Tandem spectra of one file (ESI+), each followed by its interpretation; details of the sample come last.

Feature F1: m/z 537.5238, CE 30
57.034 (38, C3H5O+), 57.070 (100, C4H9+), 59.887 (3), 71.085 (79, C5H11+), 75.026 (4), 78.970 (3), 81.070 (3), 83.086 (3), 85.101 (53, C6H13+), 92.009 (13), 93.036 (6), 95.085 (3), 99.117 (5, C7H15+), 109.101 (4), 149.858 (3), 282.279 (7), 355.415 (4), 508.691 (4)
Annotation: Tentative composition C35H69O3+. Estimated probability 0.60. RT = 27.8 min

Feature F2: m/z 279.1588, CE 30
57.070 (6, C4H9+), 71.085 (6, C5H11+), 149.023 (100, C8H5O3+), 167.034 (4)
Annotation: [M+H]+ of C16H22O4; best candidate, uncertain: MEHP, CCCCC(CC)COC(=O)c1ccccc1C(=O)O. Class: Benzene and substituted derivatives. Estimated probability 0.67. RT = 27.9 min.
Chance of each structure for C16H22O4 [M+H]+: MEHP, CCCCC(CC)COC(=O)c1ccccc1C(=O)O (0.67); Octyl hydrogen phthalate, CCCCCCCCOC(=O)c1ccccc1C(=O)O (0.04); other (0.29)

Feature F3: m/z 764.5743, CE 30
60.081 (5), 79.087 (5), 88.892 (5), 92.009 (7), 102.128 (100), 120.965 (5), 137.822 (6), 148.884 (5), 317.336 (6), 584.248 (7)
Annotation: By mass alone: 102.128 C6H16N+, 60.081 C3H10N+. RT = 27.8 min

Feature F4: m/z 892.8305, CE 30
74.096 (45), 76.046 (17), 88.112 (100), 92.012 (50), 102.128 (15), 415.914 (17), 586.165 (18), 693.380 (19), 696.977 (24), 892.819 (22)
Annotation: Tentative composition C56H110NO6+. Estimated probability 0.72. RT = 27.7 min

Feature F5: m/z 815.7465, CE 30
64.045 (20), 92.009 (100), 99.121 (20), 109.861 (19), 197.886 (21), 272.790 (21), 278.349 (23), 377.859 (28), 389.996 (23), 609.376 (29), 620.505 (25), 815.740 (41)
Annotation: Tentative composition C51H100NaO5+. Another ion of the same compound would help confirm this. Some main peaks are unassigned, so the spectrum may be mixed. RT = 27.8 min

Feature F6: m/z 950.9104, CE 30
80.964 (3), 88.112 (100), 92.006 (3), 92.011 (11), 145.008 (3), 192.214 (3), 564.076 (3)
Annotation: Tentative composition C60H120NO6+. Estimated probability 0.77. RT = 27.9 min

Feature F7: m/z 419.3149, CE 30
57.070 (45, C4H9+), 61.082 (9), 65.037 (8), 71.085 (100, C5H11+), 85.101 (47, C6H13+), 92.011 (32), 149.023 (83, C8H5O3+)
Annotation: Ion C26H43O4+, likely [M+H]+ of C26H42O4; structure open. Class: Benzene and substituted derivatives. Estimated probability 0.96. RT = 27.9 min.
Chance of each structure for C26H42O4 [M+H]+: Diisononyl phthalate, CC(C)CCCCCCOC(=O)c1ccccc1C(=O)OCCCCCCC(C)C (0.30); Bis(3,5,5-trimethylhexyl) phthalate, CC(CCOC(=O)c1ccccc1C(=O)OCCC(C)CC(C)(C)C)CC(C)(C)C (0.05); bis(2,4-dimethylheptyl) benzene-1,2-dicarboxylate, CCCC(C)CC(C)COC(=O)c1ccccc1C(=O)OCC(C)CC(C)CCC (0.03); other (0.62)

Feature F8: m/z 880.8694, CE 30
71.085 (5, C5H11+), 74.096 (3), 88.112 (100), 92.012 (4), 292.693 (2), 579.526 (3), 607.766 (2), 634.687 (2), 799.635 (3)
Annotation: Tentative composition C56H114NO5+. Estimated probability 0.65. RT = 27.7 min

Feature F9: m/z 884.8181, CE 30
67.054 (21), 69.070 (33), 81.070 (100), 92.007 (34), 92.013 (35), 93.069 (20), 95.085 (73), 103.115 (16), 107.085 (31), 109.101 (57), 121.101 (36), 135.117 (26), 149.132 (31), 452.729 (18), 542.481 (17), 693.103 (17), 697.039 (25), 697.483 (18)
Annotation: By mass alone: 149.132 C11H17+, 135.117 C10H15+, 121.101 C9H13+, 109.101 C8H13+, 107.085 C8H11+, 95.085 C7H11+, 93.069 C7H9+, 81.070 C6H9+, 69.070 C5H9+, 67.054 C5H7+. RT = 27.7 min

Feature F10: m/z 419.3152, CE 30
57.070 (49, C4H9+), 71.085 (100, C5H11+), 85.101 (42, C6H13+), 92.008 (11), 115.045 (8), 149.023 (90, C8H5O3+), 264.076 (11)
Annotation: Ion C26H43O4+, likely [M+H]+ of C26H42O4; structure open. Class: Benzene and substituted derivatives. Estimated probability 0.97. RT = 27.7 min.
Chance of each structure for C26H42O4 [M+H]+: Diisononyl phthalate, CC(C)CCCCCCOC(=O)c1ccccc1C(=O)OCCCCCCC(C)C (0.30); Bis(3,5,5-trimethylhexyl) phthalate, CC(CCOC(=O)c1ccccc1C(=O)OCCC(C)CC(C)(C)C)CC(C)(C)C (0.05); bis(2,4-dimethylheptyl) benzene-1,2-dicarboxylate, CCCC(C)CC(C)COC(=O)c1ccccc1C(=O)OCC(C)CC(C)CCC (0.03); other (0.62)

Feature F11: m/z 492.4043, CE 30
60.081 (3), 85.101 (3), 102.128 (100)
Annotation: Tentative composition C30H54NO4+. Estimated probability 0.81. RT = 27.8 min

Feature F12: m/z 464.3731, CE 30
57.070 (3), 74.096 (100, C4H12N+), 149.023 (2)
Annotation: Tentative composition C28H50NO4+. Estimated probability 0.78. RT = 27.7 min

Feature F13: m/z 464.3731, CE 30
57.070 (3), 74.096 (100, C4H12N+), 149.023 (3)
Annotation: Tentative composition C28H50NO4+. Estimated probability 0.78. RT = 27.9 min

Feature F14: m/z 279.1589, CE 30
57.070 (5, C4H9+), 71.085 (5, C5H11+), 149.023 (100, C8H5O3+), 167.034 (4)
Annotation: [M+H]+ of C16H22O4; best candidate, uncertain: MEHP, CCCCC(CC)COC(=O)c1ccccc1C(=O)O. Class: Benzene and substituted derivatives. Estimated probability 0.67. RT = 27.7 min.
Chance of each structure for C16H22O4 [M+H]+: MEHP, CCCCC(CC)COC(=O)c1ccccc1C(=O)O (0.67); Octyl hydrogen phthalate, CCCCCCCCOC(=O)c1ccccc1C(=O)O (0.04); other (0.29)

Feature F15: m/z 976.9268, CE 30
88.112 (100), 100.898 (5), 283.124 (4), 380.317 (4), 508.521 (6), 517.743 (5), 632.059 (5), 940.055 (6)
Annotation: Tentative composition C62H122NO6+. Estimated probability 0.66. RT = 27.9 min

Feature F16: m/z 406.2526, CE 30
62.089 (1), 91.054 (1, C7H7+), 92.009 (3), 119.085 (1, C9H11+), 196.111 (2, C14H14N+), 391.227 (2), 406.251 (100, precursor)
Annotation: [M+H]+ of C30H31N; best candidate, uncertain: diAMS, CC(C)(c1ccccc1)c1ccc(Nc2ccc(C(C)(C)c3ccccc3)cc2)cc1. Class: Benzene and substituted derivatives. Estimated probability 0.68. RT = 27.7 min.
Chance of each structure for C30H31N [M+H]+: diAMS, CC(C)(c1ccccc1)c1ccc(Nc2ccc(C(C)(C)c3ccccc3)cc2)cc1 (0.68); other (0.32)

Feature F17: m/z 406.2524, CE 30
91.054 (1, C7H7+), 92.010 (1), 119.085 (2, C9H11+), 123.071 (1), 196.112 (2, C14H14N+), 227.223 (1), 242.190 (1, C17H24N+), 391.224 (1), 406.251 (100, precursor)
Annotation: [M+H]+ of C30H31N; best candidate, uncertain: diAMS, CC(C)(c1ccccc1)c1ccc(Nc2ccc(C(C)(C)c3ccccc3)cc2)cc1. Class: Benzene and substituted derivatives. Estimated probability 0.67. RT = 27.9 min.
Chance of each structure for C30H31N [M+H]+: diAMS, CC(C)(c1ccccc1)c1ccc(Nc2ccc(C(C)(C)c3ccccc3)cc2)cc1 (0.67); other (0.33)

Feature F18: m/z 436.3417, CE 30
57.070 (11, C4H9+), 71.085 (16, C5H11+), 149.023 (100, C8H5O3+), 167.033 (14, C8H7O4+)
Annotation: Ion C26H46NO4+, likely [M+NH4]+ of C26H42O4; structure open. Class: Benzene and substituted derivatives. Estimated probability 0.93. RT = 27.8 min.
Chance of each structure for C26H42O4 [M+NH4]+: Dinonyl phthalate, CCCCCCCCCOC(=O)c1ccccc1C(=O)OCCCCCCCCC (0.11); Octyl decyl phthalate, CCCCCCCCCCOC(=O)c1ccccc1C(=O)OCCCCCCCC (0.05); 1-O-heptyl 2-O-undecyl benzene-1,2-dicarboxylate, CCCCCCCCCCCOC(=O)c1ccccc1C(=O)OCCCCCCC (0.04); bis(2-ethylheptyl) benzene-1,2-dicarboxylate, CCCCCC(CC)COC(=O)c1ccccc1C(=O)OCC(CC)CCCCC (0.03); other (0.77)

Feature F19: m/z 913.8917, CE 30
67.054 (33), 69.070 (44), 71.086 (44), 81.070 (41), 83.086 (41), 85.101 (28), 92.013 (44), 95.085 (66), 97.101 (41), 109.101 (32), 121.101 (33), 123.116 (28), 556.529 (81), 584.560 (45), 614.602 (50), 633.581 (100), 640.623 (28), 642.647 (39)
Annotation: By mass alone: 123.116 C9H15+, 121.101 C9H13+, 109.101 C8H13+, 97.101 C7H13+, 95.085 C7H11+, 85.101 C6H13+, 83.086 C6H11+, 81.070 C6H9+, 71.086 C5H11+, 69.070 C5H9+, 67.054 C5H7+. RT = 27.7 min

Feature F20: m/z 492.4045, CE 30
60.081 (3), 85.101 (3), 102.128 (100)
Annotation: Tentative composition C30H54NO4+. Estimated probability 0.81. RT = 27.7 min

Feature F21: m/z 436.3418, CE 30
57.070 (9, C4H9+), 71.085 (14, C5H11+), 149.023 (100, C8H5O3+), 167.033 (15, C8H7O4+)
Annotation: Ion C26H46NO4+, likely [M+NH4]+ of C26H42O4; structure open. Class: Benzene and substituted derivatives. Estimated probability 0.93. RT = 27.7 min.
Chance of each structure for C26H42O4 [M+NH4]+: Dinonyl phthalate, CCCCCCCCCOC(=O)c1ccccc1C(=O)OCCCCCCCCC (0.11); Octyl decyl phthalate, CCCCCCCCCCOC(=O)c1ccccc1C(=O)OCCCCCCCC (0.05); 1-O-heptyl 2-O-undecyl benzene-1,2-dicarboxylate, CCCCCCCCCCCOC(=O)c1ccccc1C(=O)OCCCCCCC (0.04); bis(2-ethylheptyl) benzene-1,2-dicarboxylate, CCCCCC(CC)COC(=O)c1ccccc1C(=O)OCC(CC)CCCCC (0.03); other (0.77)

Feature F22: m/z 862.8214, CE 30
64.014 (21), 69.070 (24, C5H9+), 69.887 (20), 71.085 (100, C5H11+), 83.085 (35, C6H11+), 85.101 (67, C6H13+), 92.012 (30), 135.851 (23), 215.226 (26), 218.226 (24), 284.348 (24), 467.473 (26), 534.049 (26)
Annotation: Tentative composition C55H108NO5+. Estimated probability 0.51. RT = 27.6 min

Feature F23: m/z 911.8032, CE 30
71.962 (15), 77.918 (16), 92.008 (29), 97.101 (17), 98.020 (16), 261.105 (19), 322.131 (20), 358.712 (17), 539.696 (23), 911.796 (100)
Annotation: Tentative composition C57H108NaO6+. Another ion of the same compound would help confirm this. RT = 27.7 min

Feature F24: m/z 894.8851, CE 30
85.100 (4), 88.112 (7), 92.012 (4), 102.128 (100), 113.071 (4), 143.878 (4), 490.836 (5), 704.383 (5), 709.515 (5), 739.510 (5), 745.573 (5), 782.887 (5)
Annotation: By mass alone: 102.128 C6H16N+, 88.112 C5H14N+. RT = 27.7 min

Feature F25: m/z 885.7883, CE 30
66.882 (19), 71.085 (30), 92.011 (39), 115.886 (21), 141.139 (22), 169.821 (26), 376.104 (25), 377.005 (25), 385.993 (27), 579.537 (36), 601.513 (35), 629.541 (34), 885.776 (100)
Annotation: Composition C55H106NaO6+; not identified further. Another ion of the same compound would help confirm this. RT = 27.9 min

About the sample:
Organism or sample type: Mus musculus
MS platform: Thermo Q Exactive Orbitrap
Sample metadata: cobalamin: 500 nM; dose: 100 uM; strain: 3T3-L1; genotype: Bckdha knockout; material: differentiated adipocytes (cultured cells); treatment: iso-FA 16:0[D7] tracer; time: 96 h
Study: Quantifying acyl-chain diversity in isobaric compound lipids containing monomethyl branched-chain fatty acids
